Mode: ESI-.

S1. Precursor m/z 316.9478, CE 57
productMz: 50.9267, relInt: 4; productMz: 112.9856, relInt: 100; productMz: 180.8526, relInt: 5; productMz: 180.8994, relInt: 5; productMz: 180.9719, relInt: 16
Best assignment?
Probably not a sample metabolite as such: salt cluster ion, C5HO6F6Na2-. Elutes at 481 s.

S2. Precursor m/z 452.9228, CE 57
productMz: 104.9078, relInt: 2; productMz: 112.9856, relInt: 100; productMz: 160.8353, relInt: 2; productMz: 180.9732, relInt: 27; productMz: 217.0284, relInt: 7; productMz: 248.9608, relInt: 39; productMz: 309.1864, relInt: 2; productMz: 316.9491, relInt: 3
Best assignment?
Likely inorganic or metal-containing ion. Elutes at 478 s.

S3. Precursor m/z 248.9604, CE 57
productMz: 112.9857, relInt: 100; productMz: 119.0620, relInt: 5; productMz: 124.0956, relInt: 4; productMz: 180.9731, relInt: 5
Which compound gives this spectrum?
Likely inorganic or metal-containing ion. Elutes at 482 s.

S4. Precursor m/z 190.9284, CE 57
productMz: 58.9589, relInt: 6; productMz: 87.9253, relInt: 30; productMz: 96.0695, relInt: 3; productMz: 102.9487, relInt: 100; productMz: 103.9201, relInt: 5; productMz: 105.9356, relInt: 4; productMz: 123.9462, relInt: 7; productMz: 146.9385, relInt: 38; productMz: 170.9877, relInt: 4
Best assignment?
Likely inorganic or metal-containing ion. Elutes at 480 s.

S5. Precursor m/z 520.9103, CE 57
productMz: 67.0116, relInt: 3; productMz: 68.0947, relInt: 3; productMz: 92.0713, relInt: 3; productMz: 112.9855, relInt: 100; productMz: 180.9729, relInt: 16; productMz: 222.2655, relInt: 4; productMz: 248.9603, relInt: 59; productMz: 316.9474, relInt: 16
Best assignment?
Likely inorganic or metal-containing ion. Elutes at 478 s.

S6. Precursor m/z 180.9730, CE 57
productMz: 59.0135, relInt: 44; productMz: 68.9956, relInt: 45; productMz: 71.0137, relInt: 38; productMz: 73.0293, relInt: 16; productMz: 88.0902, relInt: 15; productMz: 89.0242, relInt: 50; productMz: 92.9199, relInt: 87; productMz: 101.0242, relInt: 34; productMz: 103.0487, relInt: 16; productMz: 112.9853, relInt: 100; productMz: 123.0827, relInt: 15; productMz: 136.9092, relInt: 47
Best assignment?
Composition C3HF3NaO4-; not identified further. Another ion of the same compound would help confirm this. Some main peaks are unassigned, so the spectrum may be mixed. Elutes at 482 s.

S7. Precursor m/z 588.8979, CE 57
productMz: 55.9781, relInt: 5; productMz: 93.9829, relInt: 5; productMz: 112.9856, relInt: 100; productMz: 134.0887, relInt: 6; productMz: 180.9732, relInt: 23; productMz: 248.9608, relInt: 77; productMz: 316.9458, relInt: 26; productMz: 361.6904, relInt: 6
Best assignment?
Likely inorganic or metal-containing ion. Elutes at 478 s.

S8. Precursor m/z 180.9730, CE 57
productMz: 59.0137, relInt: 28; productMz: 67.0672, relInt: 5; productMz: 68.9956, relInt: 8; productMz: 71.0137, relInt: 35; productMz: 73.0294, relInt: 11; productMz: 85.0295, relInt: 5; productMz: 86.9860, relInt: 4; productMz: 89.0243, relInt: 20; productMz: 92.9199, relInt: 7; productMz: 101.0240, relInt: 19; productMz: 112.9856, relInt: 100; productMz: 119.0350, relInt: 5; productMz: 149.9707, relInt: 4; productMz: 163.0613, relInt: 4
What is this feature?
Tentative composition C3HF3NaO4-. Another ion of the same compound would help confirm this. Elutes at 477 s.

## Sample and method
Sample origin: Homo sapiens
Instrument: Thermo Q Exactive HF hybrid Orbitrap
Preparation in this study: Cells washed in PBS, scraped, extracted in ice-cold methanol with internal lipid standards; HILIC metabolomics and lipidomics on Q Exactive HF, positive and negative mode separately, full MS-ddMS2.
Run details: time: 4 days; strain: A549; material: A549 cells; treatment: mock infection (DMEM only); genotype: Human
Project: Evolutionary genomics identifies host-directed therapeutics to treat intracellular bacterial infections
